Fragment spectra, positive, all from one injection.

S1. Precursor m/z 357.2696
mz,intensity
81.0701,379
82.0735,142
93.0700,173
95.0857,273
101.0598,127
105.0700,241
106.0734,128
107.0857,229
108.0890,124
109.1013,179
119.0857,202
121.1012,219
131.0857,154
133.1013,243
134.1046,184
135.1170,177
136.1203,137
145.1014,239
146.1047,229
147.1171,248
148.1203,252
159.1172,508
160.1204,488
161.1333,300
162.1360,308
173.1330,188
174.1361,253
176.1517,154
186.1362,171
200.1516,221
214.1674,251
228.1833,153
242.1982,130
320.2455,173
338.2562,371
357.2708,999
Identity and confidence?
By mass alone: 147.1171 C11H15+, 145.1014 C11H13+, 135.1170 C10H15+, 133.1013 C10H13+, 131.0857 C10H11+, 121.1012 C9H13+, 119.0857 C9H11+, 109.1013 C8H13+, 107.0857 C8H11+, 105.0700 C8H9+, 101.0598 C5H9O2+, 95.0857 C7H11+, 93.0700 C7H9+, 81.0701 C6H9+. tR 4.5 min.

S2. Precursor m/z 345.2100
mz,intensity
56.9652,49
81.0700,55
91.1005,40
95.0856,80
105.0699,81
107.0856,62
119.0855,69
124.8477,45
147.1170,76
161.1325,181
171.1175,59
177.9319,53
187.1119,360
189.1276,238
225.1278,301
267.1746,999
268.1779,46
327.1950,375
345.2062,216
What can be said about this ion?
By mass alone: 171.1175 C13H15+, 161.1325 C12H17+, 147.1170 C11H15+, 119.0855 C9H11+, 107.0856 C8H11+, 105.0699 C8H9+, 95.0856 C7H11+, 81.0700 C6H9+. tR 5.3 min.

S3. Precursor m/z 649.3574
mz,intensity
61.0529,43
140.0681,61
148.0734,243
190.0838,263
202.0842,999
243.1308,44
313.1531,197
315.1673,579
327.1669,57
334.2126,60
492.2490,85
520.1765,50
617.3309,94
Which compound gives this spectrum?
Candidate ion formulas, none certain: C34H50N4NaO7+ 0.10. tR 5.4 min.

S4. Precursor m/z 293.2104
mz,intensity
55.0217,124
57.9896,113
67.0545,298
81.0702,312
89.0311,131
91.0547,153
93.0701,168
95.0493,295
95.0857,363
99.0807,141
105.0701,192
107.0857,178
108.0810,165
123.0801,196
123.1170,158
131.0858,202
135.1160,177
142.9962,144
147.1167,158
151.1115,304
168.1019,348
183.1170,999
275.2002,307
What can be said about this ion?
Best ion formula, uncertain: C18H29O3+. tR 5.4 min.
Peak formulas, by exact mass: 67.0545: C5H7+; 81.0702: C6H9+; 91.0547: C7H7+; 93.0701: C7H9+; 95.0493: C6H7O+ loss of C12H22O2; 95.0857: C7H11+ loss of C11H18O3; 99.0807: C6H11O+ loss of C12H18O2; 105.0701: C8H9+ loss of C10H20O3; 107.0857: C8H11+ loss of C10H18O3; 123.0801: C8H11O+ loss of C10H18O2; 123.1170: C9H15+ loss of C9H14O3; 131.0858: C10H11+ loss of C8H18O3; 147.1167: C11H15+ loss of C7H14O3; 151.1115: C10H15O+ loss of C8H14O2; 275.2002: C18H27O2+ loss of H2O

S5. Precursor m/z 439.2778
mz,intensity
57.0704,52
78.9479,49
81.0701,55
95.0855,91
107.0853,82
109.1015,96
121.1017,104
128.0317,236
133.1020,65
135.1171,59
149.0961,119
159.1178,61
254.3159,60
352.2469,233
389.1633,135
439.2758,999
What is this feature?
By mass alone: 149.0961 C10H13O+, 135.1171 C10H15+, 121.1017 C9H13+, 109.1015 C8H13+, 107.0853 C8H11+, 95.0855 C7H11+, 81.0701 C6H9+, 57.0704 C4H9+. tR 6.0 min.

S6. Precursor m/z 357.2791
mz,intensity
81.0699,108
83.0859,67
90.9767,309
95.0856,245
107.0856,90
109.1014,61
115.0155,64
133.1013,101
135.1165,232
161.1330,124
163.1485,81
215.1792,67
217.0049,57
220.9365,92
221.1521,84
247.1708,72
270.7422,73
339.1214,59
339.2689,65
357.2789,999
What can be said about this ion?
Best ion formula, uncertain: C24H37O2+. tR 7.3 min.
Peak formulas, by exact mass: 81.0699: C6H9+; 83.0859: C6H11+; 95.0856: C7H11+; 107.0856: C8H11+; 109.1014: C8H13+; 133.1013: C10H13+; 135.1165: C10H15+; 161.1330: C12H17+ loss of C12H20O2; 163.1485: C12H19+ loss of C12H18O2; 215.1792: C16H23+ loss of C8H14O2; 339.2689: C24H35O+ loss of H2O; 357.2789: precursor

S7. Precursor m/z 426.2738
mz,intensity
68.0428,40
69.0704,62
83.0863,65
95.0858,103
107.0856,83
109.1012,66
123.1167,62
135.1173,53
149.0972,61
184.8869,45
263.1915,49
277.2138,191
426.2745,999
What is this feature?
By mass alone: 135.1173 C10H15+, 123.1167 C9H15+, 109.1012 C8H13+, 107.0856 C8H11+, 95.0858 C7H11+, 83.0863 C6H11+, 69.0704 C5H9+. tR 7.4 min.

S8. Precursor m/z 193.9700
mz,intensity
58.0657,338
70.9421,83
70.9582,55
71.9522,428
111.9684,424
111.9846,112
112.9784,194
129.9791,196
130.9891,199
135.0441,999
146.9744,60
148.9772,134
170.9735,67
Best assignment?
Likely inorganic or metal-containing ion. tR 12.2 min.

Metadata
Sample origin: Rattus norvegicus
Mass spectrometer: Q Exactive
Preparation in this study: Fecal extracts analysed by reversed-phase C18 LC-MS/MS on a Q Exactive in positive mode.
Setting: normal light-dark cycle
Material: feces
Treatment: prebiotic diet
Dataset: ONR Primary - Rat - fecal
MassIVE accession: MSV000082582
